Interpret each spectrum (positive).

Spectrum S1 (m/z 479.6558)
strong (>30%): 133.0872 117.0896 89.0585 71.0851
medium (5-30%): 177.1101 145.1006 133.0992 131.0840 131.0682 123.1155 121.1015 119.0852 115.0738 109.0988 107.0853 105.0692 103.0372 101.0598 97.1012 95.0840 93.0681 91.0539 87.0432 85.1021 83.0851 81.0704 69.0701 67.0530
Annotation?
Low-mass fragments fit 121.1015 C9H13+, 119.0852 C9H11+, 107.0853 C8H11+, 101.0598 C5H9O2+, 97.1012 C7H13+, 91.0539 C7H7+, 69.0701 C5H9+. tR 11.8 min.

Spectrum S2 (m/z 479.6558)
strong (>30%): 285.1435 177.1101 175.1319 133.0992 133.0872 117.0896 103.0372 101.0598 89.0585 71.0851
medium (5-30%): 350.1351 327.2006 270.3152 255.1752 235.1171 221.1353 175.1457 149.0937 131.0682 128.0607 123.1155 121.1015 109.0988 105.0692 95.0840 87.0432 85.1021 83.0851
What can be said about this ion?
Low-mass fragments fit 121.1015 C9H13+, 101.0598 C5H9O2+. tR 11.8 min.

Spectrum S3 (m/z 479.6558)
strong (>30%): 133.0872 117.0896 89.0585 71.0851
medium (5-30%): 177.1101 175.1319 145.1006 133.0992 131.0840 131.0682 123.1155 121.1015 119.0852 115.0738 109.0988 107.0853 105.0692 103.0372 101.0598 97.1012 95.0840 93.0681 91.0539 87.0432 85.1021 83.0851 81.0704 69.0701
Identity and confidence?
Low-mass fragments fit 121.1015 C9H13+, 119.0852 C9H11+, 107.0853 C8H11+, 101.0598 C5H9O2+, 97.1012 C7H13+, 91.0539 C7H7+, 69.0701 C5H9+. tR 11.8 min.

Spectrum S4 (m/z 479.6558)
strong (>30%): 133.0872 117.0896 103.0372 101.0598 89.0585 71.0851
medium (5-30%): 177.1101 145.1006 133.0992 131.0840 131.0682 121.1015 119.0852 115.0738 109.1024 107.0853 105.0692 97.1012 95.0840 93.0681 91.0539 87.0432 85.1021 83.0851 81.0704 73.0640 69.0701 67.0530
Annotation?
Low-mass fragments fit 121.1015 C9H13+, 119.0852 C9H11+, 107.0853 C8H11+, 101.0598 C5H9O2+, 97.1012 C7H13+, 91.0539 C7H7+, 69.0701 C5H9+. tR 11.8 min.

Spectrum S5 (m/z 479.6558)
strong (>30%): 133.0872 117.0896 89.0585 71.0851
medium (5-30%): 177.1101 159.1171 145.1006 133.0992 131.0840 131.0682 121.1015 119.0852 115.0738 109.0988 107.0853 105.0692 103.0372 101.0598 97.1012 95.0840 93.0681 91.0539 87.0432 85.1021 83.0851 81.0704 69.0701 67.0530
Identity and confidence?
Low-mass fragments fit 159.1171 C12H15+, 121.1015 C9H13+, 119.0852 C9H11+, 107.0853 C8H11+, 101.0598 C5H9O2+, 97.1012 C7H13+, 91.0539 C7H7+, 69.0701 C5H9+. tR 11.8 min.

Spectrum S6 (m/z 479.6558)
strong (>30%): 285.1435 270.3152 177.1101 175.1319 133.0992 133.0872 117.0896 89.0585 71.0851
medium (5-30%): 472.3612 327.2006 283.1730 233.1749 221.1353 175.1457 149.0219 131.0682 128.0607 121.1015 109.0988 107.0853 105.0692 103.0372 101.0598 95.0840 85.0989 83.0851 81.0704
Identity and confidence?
Low-mass fragments fit 121.1015 C9H13+, 107.0853 C8H11+, 101.0598 C5H9O2+. tR 11.8 min.

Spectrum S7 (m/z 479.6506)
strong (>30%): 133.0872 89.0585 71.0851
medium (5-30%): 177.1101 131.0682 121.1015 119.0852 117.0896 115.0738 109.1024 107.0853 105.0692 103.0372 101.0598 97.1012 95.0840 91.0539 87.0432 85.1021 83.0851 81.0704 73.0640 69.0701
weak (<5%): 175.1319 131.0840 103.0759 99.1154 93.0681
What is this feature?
Low-mass fragments fit 121.1015 C9H13+, 119.0852 C9H11+, 107.0853 C8H11+, 101.0598 C5H9O2+, 97.1012 C7H13+, 91.0539 C7H7+, 69.0701 C5H9+. tR 11.8 min.

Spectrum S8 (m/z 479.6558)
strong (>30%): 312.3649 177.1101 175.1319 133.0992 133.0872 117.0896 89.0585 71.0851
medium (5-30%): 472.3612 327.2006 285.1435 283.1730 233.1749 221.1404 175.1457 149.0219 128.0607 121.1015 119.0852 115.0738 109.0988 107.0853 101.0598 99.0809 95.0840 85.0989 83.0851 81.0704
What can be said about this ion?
Low-mass fragments fit 121.1015 C9H13+, 119.0852 C9H11+, 107.0853 C8H11+, 101.0598 C5H9O2+, 99.0809 C6H11O+. tR 11.8 min.

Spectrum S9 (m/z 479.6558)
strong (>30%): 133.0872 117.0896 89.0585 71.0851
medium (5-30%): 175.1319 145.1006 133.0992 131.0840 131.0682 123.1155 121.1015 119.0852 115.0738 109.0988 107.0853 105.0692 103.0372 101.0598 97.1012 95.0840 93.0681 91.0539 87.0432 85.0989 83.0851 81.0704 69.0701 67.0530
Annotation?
Low-mass fragments fit 121.1015 C9H13+, 119.0852 C9H11+, 107.0853 C8H11+, 101.0598 C5H9O2+, 97.1012 C7H13+, 91.0539 C7H7+, 69.0701 C5H9+. tR 11.8 min.

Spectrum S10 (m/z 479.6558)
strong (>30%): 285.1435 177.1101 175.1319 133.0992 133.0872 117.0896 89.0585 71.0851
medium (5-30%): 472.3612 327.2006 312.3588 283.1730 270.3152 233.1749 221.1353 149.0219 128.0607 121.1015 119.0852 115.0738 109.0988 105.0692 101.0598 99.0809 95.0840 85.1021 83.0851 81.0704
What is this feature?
Low-mass fragments fit 121.1015 C9H13+, 119.0852 C9H11+, 101.0598 C5H9O2+, 99.0809 C6H11O+. tR 11.8 min.

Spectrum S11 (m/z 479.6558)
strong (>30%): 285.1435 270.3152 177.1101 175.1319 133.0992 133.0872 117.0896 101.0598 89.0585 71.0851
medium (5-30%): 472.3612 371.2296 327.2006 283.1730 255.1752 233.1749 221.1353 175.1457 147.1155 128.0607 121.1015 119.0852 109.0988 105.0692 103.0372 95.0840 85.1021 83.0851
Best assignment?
Low-mass fragments fit 121.1015 C9H13+, 119.0852 C9H11+, 101.0598 C5H9O2+. tR 11.8 min.

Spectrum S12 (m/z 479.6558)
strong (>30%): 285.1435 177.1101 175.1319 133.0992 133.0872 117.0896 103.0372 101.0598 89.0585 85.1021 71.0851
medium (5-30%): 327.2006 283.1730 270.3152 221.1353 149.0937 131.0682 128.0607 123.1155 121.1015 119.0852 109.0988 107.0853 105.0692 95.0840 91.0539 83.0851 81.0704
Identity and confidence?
Low-mass fragments fit 121.1015 C9H13+, 119.0852 C9H11+, 107.0853 C8H11+, 101.0598 C5H9O2+, 91.0539 C7H7+. tR 11.8 min.

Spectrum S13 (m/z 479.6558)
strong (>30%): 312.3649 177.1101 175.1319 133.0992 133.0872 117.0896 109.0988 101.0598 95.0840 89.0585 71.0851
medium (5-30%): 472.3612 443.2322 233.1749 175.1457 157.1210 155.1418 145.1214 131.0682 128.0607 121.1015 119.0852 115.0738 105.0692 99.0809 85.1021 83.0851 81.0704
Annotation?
Low-mass fragments fit 121.1015 C9H13+, 119.0852 C9H11+, 101.0598 C5H9O2+, 99.0809 C6H11O+. tR 11.8 min.

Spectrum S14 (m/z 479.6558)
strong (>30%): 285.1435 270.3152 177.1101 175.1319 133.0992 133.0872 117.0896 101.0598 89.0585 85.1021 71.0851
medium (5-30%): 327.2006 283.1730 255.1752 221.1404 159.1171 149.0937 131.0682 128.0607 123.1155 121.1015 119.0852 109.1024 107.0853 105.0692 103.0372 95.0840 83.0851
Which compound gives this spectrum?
Low-mass fragments fit 159.1171 C12H15+, 121.1015 C9H13+, 119.0852 C9H11+, 107.0853 C8H11+, 101.0598 C5H9O2+. tR 11.8 min.

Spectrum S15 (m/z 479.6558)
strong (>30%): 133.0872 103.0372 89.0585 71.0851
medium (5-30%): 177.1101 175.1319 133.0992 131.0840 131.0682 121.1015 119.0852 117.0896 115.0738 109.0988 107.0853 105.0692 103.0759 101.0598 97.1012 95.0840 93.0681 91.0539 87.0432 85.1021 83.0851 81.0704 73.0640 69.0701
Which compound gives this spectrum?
Low-mass fragments fit 121.1015 C9H13+, 119.0852 C9H11+, 107.0853 C8H11+, 103.0759 C5H11O2+, 101.0598 C5H9O2+, 97.1012 C7H13+, 91.0539 C7H7+, 69.0701 C5H9+. tR 11.8 min.

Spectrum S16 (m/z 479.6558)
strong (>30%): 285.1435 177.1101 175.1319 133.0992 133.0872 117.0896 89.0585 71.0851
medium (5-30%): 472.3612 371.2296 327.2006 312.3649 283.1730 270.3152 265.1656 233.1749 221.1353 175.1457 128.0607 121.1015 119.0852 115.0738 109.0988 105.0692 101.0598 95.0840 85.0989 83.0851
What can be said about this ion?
Low-mass fragments fit 121.1015 C9H13+, 119.0852 C9H11+, 101.0598 C5H9O2+. tR 11.8 min.

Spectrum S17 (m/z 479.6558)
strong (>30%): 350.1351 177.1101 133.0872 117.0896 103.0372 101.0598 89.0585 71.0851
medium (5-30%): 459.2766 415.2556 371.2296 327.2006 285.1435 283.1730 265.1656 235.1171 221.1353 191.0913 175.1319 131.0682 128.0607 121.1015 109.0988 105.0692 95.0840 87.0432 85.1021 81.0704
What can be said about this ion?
Low-mass fragments fit 121.1015 C9H13+, 101.0598 C5H9O2+. tR 11.8 min.

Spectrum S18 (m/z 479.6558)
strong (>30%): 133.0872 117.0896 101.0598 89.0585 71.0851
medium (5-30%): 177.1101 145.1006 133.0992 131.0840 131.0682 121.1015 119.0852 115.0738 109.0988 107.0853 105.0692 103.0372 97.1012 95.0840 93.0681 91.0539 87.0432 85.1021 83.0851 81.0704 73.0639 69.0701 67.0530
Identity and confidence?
Low-mass fragments fit 121.1015 C9H13+, 119.0852 C9H11+, 107.0853 C8H11+, 101.0598 C5H9O2+, 97.1012 C7H13+, 91.0539 C7H7+, 69.0701 C5H9+. tR 11.8 min.

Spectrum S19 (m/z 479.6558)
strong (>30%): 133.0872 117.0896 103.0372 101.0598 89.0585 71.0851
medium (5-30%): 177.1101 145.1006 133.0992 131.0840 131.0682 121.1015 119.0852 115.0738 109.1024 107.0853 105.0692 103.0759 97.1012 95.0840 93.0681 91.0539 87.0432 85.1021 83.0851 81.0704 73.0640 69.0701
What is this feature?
Low-mass fragments fit 121.1015 C9H13+, 119.0852 C9H11+, 107.0853 C8H11+, 103.0759 C5H11O2+, 101.0598 C5H9O2+, 97.1012 C7H13+, 91.0539 C7H7+, 69.0701 C5H9+. tR 11.8 min.

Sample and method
Source given for the study: Water
Study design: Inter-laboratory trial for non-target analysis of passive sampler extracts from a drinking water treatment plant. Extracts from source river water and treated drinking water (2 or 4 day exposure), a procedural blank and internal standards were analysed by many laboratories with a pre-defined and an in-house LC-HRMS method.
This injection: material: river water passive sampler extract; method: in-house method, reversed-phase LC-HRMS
